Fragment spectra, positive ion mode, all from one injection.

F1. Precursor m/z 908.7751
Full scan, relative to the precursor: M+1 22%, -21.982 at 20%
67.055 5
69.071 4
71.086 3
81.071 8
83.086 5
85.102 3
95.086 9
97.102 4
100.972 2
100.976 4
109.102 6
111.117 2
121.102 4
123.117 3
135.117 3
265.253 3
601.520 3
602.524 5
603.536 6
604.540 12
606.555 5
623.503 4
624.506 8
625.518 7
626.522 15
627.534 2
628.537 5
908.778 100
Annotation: The ion is C57H104NaO6+. Class: Glycerolipids. The selected precursor is its M+1 isotope peak. tR 1301 s. Collision energy 27.5.

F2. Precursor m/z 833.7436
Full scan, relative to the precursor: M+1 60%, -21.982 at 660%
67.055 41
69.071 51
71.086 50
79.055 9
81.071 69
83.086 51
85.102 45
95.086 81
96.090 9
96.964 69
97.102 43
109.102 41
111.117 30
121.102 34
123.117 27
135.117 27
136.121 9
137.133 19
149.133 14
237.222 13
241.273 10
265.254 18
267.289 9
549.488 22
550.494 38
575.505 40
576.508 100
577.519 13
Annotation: Small ions: 111.117 C8H15+, 109.102 C8H13+, 97.102 C7H13+, 95.086 C7H11+, 85.102 C6H13+, 83.086 C6H11+, 81.071 C6H9+, 79.055 C6H7+, 71.086 C5H11+, 69.071 C5H9+, 67.055 C5H7+. No formula scored well. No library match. tR 1294 s. Collision energy 27.5.

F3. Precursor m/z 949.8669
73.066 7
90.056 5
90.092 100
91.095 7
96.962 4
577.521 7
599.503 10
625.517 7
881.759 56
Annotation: Small ions: 90.092 C4H12NO+, 90.056 C3H8NO2+, 73.066 C4H9O+. No formula scored well. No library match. tR 1295 s. Collision energy 27.5.

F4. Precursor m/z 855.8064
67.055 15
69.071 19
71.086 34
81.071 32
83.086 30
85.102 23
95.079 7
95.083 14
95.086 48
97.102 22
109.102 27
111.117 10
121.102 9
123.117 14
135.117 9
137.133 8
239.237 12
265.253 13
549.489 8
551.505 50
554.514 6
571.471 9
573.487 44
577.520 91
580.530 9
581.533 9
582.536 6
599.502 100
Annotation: Small ions: 111.117 C8H15+, 109.102 C8H13+, 97.102 C7H13+, 95.086 C7H11+, 85.102 C6H13+, 83.086 C6H11+, 81.071 C6H9+, 71.086 C5H11+, 69.071 C5H9+, 67.055 C5H7+. No formula scored well. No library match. The spectrum may be mixed. tR 1308 s. Collision energy 27.5.

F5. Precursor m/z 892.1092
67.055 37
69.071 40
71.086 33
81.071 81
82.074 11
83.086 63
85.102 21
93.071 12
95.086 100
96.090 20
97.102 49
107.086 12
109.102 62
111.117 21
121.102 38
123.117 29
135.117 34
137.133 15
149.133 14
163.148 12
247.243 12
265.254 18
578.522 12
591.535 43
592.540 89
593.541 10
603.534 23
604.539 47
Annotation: Small ions: 111.117 C8H15+, 109.102 C8H13+, 107.086 C8H11+, 97.102 C7H13+, 95.086 C7H11+, 93.071 C7H9+, 85.102 C6H13+, 83.086 C6H11+, 81.071 C6H9+, 71.086 C5H11+, 69.071 C5H9+, 67.055 C5H7+. No formula scored well. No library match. The spectrum may be mixed. tR 1292 s. Collision energy 27.5.

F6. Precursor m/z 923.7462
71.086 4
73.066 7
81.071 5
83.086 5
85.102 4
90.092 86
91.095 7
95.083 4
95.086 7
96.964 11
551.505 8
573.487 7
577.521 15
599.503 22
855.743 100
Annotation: Tentative composition C57H104KO6+. Another ion of the same compound would help confirm this. tR 1306 s. Collision energy 27.5.

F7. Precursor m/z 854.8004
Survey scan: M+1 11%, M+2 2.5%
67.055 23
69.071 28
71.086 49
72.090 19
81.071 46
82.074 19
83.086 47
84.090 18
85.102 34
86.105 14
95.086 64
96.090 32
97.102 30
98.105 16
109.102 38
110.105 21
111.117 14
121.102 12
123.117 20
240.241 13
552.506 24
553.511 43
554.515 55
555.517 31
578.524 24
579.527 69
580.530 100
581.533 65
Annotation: Small ions: 111.117 C8H15+, 109.102 C8H13+, 97.102 C7H13+, 95.086 C7H11+, 85.102 C6H13+, 83.086 C6H11+, 81.071 C6H9+, 71.086 C5H11+, 69.071 C5H9+, 67.055 C5H7+. No formula scored well. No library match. tR 1310 s. Collision energy 27.5.

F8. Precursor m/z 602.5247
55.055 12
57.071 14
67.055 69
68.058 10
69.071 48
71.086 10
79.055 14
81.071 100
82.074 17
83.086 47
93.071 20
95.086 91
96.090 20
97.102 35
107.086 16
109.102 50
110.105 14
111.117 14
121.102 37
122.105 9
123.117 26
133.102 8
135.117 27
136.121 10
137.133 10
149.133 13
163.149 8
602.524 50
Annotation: Small ions: 163.149 C12H19+, 133.102 C10H13+, 111.117 C8H15+, 109.102 C8H13+, 107.086 C8H11+, 97.102 C7H13+, 95.086 C7H11+, 93.071 C7H9+, 83.086 C6H11+, 81.071 C6H9+, 79.055 C6H7+, 71.086 C5H11+, 69.071 C5H9+, 67.055 C5H7+. No formula scored well. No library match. tR 1306 s. Collision energy 27.5.

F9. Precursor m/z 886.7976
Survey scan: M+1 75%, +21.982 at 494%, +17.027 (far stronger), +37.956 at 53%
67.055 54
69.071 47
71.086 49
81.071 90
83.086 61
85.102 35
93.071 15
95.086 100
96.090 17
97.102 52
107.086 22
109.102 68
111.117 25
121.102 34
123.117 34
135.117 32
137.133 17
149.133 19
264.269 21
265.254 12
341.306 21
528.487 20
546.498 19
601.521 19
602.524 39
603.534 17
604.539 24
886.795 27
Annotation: Tentative composition C57H105O6+. tR 1302 s. Collision energy 27.5.

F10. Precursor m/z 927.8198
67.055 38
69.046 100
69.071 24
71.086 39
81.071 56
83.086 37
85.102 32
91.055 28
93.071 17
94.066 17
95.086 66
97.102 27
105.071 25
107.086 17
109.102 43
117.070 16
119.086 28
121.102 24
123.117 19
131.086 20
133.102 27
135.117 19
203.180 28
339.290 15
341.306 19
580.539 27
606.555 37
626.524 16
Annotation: The ion is C59H108NO6+. Class: Glycerolipids. The selected precursor is its M+1 isotope peak. tR 1310 s. Collision energy 27.5.

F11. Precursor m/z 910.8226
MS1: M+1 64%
67.055 10 C5H7+
69.071 12 C5H9+
71.086 100 C5H11+
81.071 16 C6H9+
83.086 15 C6H11+
85.102 81 C6H13+
93.071 7 C7H9+
95.086 17 C7H11+
97.102 13 C7H13+
99.081 11 C6H11O+
99.117 11 C7H15+
105.070 5 C8H9+
107.086 6 C8H11+
109.102 9 C8H13+
113.133 6 C8H17+
119.086 5 C9H11+
121.102 10
131.086 7 C10H11+
135.117 8
145.102 6 C11H13+
159.117 5 C12H15+
201.164 6 C15H21+
215.180 5 C16H23+
313.253 7
563.541 19 C37H71O3+
611.541 6
627.534 5
651.536 8
Annotation: Tentative composition C59H108NO5+. tR 1302 s. Collision energy 27.5.

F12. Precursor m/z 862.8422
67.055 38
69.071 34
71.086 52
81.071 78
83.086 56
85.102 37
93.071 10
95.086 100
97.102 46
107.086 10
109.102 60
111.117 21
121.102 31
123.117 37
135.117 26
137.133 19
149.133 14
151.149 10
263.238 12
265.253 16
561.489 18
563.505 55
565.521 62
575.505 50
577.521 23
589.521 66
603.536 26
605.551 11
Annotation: Small ions: 151.149 C11H19+, 111.117 C8H15+, 109.102 C8H13+, 107.086 C8H11+, 97.102 C7H13+, 95.086 C7H11+, 93.071 C7H9+, 85.102 C6H13+, 83.086 C6H11+, 81.071 C6H9+, 71.086 C5H11+, 69.071 C5H9+, 67.055 C5H7+. No formula scored well. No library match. The spectrum may be mixed. tR 1298 s. Collision energy 27.5.

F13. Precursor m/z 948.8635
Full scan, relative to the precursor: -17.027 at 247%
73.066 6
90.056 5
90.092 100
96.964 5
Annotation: Small ions: 90.092 C4H12NO+, 90.056 C3H8NO2+, 73.066 C4H9O+. No formula scored well. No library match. tR 1298 s. Collision energy 27.5.

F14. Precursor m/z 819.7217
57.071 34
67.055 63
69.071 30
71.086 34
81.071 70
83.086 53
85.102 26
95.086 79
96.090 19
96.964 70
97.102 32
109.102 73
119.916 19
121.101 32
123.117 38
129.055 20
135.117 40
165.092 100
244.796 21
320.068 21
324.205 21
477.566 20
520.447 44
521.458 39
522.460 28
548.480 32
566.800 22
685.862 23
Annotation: Small ions: 129.055 C6H9O3+, 109.102 C8H13+, 97.102 C7H13+, 95.086 C7H11+, 85.102 C6H13+, 83.086 C6H11+, 81.071 C6H9+, 71.086 C5H11+, 69.071 C5H9+, 67.055 C5H7+. No formula scored well. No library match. tR 1301 s. Collision energy 27.5.

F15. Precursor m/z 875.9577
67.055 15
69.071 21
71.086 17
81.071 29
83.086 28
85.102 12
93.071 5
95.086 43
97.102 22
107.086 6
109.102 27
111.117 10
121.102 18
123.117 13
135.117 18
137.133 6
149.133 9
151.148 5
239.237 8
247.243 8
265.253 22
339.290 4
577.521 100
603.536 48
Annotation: Small ions: 111.117 C8H15+, 109.102 C8H13+, 107.086 C8H11+, 97.102 C7H13+, 95.086 C7H11+, 93.071 C7H9+, 85.102 C6H13+, 83.086 C6H11+, 81.071 C6H9+, 71.086 C5H11+, 69.071 C5H9+, 67.055 C5H7+. No formula scored well. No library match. The spectrum may be mixed. tR 1294 s. Collision energy 27.5.

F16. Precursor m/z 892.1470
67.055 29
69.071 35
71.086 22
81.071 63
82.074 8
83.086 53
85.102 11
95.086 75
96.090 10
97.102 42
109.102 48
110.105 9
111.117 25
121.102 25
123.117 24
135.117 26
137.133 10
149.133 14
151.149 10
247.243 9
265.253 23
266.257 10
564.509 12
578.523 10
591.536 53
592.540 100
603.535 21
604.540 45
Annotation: Small ions: 151.149 C11H19+, 111.117 C8H15+, 109.102 C8H13+, 97.102 C7H13+, 95.086 C7H11+, 85.102 C6H13+, 83.086 C6H11+, 81.071 C6H9+, 71.086 C5H11+, 69.071 C5H9+, 67.055 C5H7+. No formula scored well. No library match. The spectrum may be mixed. tR 1295 s. Collision energy 27.5.

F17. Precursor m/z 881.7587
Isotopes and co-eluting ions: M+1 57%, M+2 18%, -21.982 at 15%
67.055 4 C5H7+
69.070 6 C5H9+
71.086 5 C5H11+
81.071 8 C6H9+
83.086 8 C6H11+
85.102 4 C6H13+
95.086 11 C7H11+
97.102 6 C7H13+
97.973 5
109.102 7 C8H13+
111.117 3 C8H15+
121.102 5
123.117 3
135.117 5
137.133 2
149.133 2
239.238 2 C16H31O+
247.243 2 C18H31+
265.253 6 C18H33O+
577.521 26
579.527 2
580.530 4
581.534 4 C40H69O2+
599.503 27 C37H68NaO4+
603.536 14
607.549 2
625.518 18 C39H70NaO4+
881.759 100 C55H102NaO6+ precursor
Annotation: Likely formula C55H102O6 ([M+Na]+, ion C55H102NaO6+). Class: Glycerolipids. tR 1293 s. Collision energy 27.5.

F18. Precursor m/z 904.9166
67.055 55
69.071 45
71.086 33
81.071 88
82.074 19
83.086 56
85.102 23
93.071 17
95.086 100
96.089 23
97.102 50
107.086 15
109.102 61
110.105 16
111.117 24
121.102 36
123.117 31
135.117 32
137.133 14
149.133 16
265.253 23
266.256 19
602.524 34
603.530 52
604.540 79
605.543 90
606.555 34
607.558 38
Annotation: Small ions: 111.117 C8H15+, 109.102 C8H13+, 107.086 C8H11+, 97.102 C7H13+, 95.086 C7H11+, 93.071 C7H9+, 85.102 C6H13+, 83.086 C6H11+, 81.071 C6H9+, 71.086 C5H11+, 69.071 C5H9+, 67.055 C5H7+. No formula scored well. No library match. The spectrum may be mixed. tR 1302 s. Collision energy 27.5.

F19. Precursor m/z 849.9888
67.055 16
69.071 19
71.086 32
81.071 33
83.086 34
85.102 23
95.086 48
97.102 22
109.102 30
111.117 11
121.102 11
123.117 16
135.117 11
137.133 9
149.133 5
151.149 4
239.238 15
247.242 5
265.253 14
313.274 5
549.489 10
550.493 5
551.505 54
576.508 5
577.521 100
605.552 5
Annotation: Small ions: 111.117 C8H15+, 109.102 C8H13+, 97.102 C7H13+, 95.086 C7H11+, 85.102 C6H13+, 83.086 C6H11+, 81.071 C6H9+, 71.086 C5H11+, 69.071 C5H9+, 67.055 C5H7+. No formula scored well. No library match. The spectrum may be mixed. tR 1308 s. Collision energy 27.5.

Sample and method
Source: Homo sapiens
MS platform: Thermo Q Exactive Orbitrap
Extract: hexane phase (neutral lipids)
Material: adipose tissue
Clinical group: healthy
Run details: extraction phase: HEX; chromatography: Reversed phase; Thermo Accucore C18 (150 x 2.1mm,2.6um); sample source: Abdominal WAT
Title: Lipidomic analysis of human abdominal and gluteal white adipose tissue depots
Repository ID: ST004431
